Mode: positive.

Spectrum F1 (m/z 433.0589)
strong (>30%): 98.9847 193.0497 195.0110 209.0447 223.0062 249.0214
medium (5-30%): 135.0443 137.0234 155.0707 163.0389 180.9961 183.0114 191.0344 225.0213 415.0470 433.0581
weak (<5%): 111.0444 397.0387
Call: Small ions: 155.0707 C8H11O3+, 137.0234 C7H5O3+. It comes off at 193 s.

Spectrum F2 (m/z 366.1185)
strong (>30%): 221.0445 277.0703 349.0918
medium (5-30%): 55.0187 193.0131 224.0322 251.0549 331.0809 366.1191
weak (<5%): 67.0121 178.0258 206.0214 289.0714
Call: Unknown. It comes off at 159 s.

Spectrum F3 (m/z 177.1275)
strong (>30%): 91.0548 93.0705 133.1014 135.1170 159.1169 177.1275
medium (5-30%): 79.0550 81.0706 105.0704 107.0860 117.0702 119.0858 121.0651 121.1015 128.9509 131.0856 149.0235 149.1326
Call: Small ions: 159.1169 C12H15+, 149.1326 C11H17+, 135.1170 C10H15+, 133.1014 C10H13+, 131.0856 C10H11+, 121.1015 C9H13+, 121.0651 C8H9O+, 119.0858 C9H11+, 117.0702 C9H9+, 107.0860 C8H11+, 105.0704 C8H9+, 93.0705 C7H9+, 91.0548 C7H7+. It comes off at 172 s.

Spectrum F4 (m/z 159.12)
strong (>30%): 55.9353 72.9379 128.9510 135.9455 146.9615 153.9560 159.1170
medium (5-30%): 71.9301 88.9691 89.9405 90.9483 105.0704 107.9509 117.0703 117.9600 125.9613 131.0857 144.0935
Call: Not annotated. It comes off at 172 s.

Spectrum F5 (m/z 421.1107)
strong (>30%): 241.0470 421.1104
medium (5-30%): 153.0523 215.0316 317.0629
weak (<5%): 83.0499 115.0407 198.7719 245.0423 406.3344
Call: No confident match or formula. It comes off at 176 s.

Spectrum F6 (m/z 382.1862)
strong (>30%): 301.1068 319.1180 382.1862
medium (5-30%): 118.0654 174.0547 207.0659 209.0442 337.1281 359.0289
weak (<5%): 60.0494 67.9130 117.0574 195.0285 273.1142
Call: Small ions: 118.0654 C8H8N+. It comes off at 165 s.

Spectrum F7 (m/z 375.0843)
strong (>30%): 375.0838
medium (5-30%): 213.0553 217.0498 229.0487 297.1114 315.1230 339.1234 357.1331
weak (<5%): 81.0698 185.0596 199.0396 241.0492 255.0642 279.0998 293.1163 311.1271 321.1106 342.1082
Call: Small ions: 81.0698 C6H9+. It comes off at 166 s.

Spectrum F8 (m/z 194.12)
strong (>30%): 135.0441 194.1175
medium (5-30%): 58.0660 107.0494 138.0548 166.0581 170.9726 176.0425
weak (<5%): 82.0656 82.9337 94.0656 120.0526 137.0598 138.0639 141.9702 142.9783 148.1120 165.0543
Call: Small ions: 94.0656 C6H8N+, 82.0656 C5H8N+. It comes off at 159 s.

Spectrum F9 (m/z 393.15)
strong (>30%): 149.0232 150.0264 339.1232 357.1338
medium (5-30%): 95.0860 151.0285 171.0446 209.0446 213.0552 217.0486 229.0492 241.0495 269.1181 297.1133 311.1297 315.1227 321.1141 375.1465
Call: Small ions: 149.0232 C8H5O3+, 95.0860 C7H11+. It comes off at 162 s.

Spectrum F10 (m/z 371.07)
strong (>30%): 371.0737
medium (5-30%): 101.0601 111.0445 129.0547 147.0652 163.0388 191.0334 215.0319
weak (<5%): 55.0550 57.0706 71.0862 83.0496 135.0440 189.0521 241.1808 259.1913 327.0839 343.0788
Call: Small ions: 147.0652 C6H11O4+, 129.0547 C6H9O3+, 111.0445 C6H7O2+, 101.0601 C5H9O2+, 83.0496 C5H7O+. It comes off at 159 s.

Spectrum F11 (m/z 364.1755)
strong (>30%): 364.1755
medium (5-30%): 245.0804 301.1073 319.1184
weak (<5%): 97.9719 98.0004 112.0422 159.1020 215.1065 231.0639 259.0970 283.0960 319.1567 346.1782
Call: Small ions: 159.1020 C8H15O3+. It comes off at 178 s.

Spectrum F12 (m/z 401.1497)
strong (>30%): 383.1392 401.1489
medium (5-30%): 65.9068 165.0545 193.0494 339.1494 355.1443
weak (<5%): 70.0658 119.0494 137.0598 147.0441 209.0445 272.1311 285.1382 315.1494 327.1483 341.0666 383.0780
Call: No annotation. It comes off at 158 s.

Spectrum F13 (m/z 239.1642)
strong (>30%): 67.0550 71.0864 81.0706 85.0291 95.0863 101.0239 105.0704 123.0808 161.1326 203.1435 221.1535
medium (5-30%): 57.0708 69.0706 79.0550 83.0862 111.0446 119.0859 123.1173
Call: Small ions: 161.1326 C12H17+, 123.1173 C9H15+, 123.0808 C8H11O+, 119.0859 C9H11+, 111.0446 C6H7O2+, 105.0704 C8H9+, 101.0239 C4H5O3+. It comes off at 183 s.

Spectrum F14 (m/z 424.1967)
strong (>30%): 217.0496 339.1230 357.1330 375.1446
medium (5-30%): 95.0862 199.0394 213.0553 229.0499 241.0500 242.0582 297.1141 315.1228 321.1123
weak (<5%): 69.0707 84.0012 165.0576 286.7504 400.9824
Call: Small ions: 95.0862 C7H11+. It comes off at 185 s.

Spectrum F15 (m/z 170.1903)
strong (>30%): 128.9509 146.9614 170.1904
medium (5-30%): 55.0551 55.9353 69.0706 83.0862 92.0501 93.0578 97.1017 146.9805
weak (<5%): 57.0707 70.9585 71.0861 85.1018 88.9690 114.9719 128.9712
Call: Small ions: 97.1017 C7H13+, 85.1018 C6H13+, 71.0861 C5H11+. It comes off at 195 s.

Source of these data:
Source: Penicillium brevicompactum
Instrument: Q Exactive Plus
Study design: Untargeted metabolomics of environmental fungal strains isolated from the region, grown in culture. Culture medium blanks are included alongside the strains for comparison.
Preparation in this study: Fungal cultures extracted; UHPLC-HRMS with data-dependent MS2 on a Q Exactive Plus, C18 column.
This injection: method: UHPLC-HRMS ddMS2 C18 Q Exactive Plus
Title: environmental fungi dataset 01
Tags: fungi, specialized metabolism, environmental strains
MassIVE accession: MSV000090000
